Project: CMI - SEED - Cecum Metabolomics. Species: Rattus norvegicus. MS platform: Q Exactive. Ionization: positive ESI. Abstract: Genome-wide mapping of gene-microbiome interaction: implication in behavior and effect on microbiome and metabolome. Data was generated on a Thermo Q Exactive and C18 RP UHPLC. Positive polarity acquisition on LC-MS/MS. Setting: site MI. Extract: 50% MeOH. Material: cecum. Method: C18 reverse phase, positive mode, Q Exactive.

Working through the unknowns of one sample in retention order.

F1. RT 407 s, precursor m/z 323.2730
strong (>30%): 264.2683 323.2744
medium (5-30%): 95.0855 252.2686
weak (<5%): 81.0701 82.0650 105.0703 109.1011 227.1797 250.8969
Composition C24H35+; not identified further. This scan alone may not settle the call. Some main peaks are unassigned, so the spectrum may be mixed.

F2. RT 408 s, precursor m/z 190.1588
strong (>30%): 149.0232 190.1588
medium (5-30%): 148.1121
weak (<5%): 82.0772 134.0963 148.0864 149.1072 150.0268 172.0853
Composition C13H20N+; not identified further. This scan alone may not settle the call.

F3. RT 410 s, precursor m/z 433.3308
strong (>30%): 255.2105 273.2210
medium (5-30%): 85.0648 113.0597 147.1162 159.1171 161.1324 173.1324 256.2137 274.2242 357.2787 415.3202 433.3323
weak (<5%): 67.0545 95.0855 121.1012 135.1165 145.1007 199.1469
Tentatively Barbourgenin, CC1C2C(CC3C4CCC5CC(O)CCC5(C)C4CCC32C)OC12CCC(CO)CO2 or a related isomer (C27H44O4, [M+H]+).
Annotated peaks: 433.3323 C27H45O4+ precursor | 415.3202 C27H43O3+ (H2O lost) | 357.2787 C24H37O2+ (C3H8O2 lost) | 273.2210 C19H29O+ | 255.2105 C19H27+ | 173.1324 C13H17+ | 161.1324 C12H17+ | 159.1171 C12H15+ | 147.1162 C11H15+ | 113.0597 C6H9O2+ | 85.0648 C5H9O+

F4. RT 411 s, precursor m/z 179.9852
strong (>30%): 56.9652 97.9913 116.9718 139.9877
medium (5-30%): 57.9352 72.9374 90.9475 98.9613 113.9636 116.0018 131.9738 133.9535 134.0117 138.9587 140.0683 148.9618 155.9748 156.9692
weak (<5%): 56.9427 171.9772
Likely inorganic or metal-containing ion.

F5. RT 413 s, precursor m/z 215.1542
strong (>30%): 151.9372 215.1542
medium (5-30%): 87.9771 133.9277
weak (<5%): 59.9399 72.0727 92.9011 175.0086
Likely inorganic or metal-containing ion.

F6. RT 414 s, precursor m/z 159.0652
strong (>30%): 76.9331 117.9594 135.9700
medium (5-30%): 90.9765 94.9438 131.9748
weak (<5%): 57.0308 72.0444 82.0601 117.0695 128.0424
Likely inorganic or metal-containing ion.

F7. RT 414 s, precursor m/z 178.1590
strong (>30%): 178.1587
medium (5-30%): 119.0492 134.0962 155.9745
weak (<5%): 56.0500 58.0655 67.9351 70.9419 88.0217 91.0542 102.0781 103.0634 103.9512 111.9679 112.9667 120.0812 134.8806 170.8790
Ion formula probably C12H20N+.

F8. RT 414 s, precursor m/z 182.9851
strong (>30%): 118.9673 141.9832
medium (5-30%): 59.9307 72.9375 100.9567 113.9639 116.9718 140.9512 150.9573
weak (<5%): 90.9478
Likely inorganic or metal-containing ion.

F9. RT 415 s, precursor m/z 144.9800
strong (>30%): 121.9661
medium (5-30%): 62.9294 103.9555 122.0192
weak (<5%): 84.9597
Likely inorganic or metal-containing ion.

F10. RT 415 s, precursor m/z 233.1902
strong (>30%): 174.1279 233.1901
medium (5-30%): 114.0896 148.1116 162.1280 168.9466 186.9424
Ion formula probably C16H25O+. This scan alone may not settle the call.

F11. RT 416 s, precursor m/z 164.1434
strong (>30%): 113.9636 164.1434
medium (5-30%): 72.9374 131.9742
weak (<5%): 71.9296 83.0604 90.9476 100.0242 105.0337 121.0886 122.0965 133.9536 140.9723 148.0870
Likely inorganic or metal-containing ion.

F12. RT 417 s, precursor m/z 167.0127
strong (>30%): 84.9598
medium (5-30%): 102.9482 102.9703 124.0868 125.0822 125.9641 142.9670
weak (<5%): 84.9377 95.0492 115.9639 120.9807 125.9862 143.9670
Likely inorganic or metal-containing ion.

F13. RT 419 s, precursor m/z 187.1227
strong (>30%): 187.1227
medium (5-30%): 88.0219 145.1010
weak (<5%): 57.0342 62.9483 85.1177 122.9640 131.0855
C12H15N2+; most likely C12H14N2 as [M+H]+. No structure assigned. This scan alone may not settle the call.
Annotated peaks: 187.1227 C12H15N2+ precursor | 145.1010 C11H13+ (CH2N2 lost) | 131.0855 C10H11+ (C2H4N2 lost)

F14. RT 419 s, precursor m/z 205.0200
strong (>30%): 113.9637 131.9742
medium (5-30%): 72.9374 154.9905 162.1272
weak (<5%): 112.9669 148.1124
Likely inorganic or metal-containing ion.

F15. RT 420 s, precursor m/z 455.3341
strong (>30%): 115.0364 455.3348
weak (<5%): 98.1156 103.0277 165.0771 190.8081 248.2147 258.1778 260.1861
Ion formula probably C24H48NaO6+.
Annotated peaks: 455.3348 C24H48NaO6+ precursor | 115.0364 C3H8NaO3+

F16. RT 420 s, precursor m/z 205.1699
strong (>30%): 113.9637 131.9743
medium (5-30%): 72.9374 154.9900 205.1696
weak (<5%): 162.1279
Ion formula probably C13H21N2+. The call may need more than this one scan. Some main peaks are unassigned, so the spectrum may be mixed.
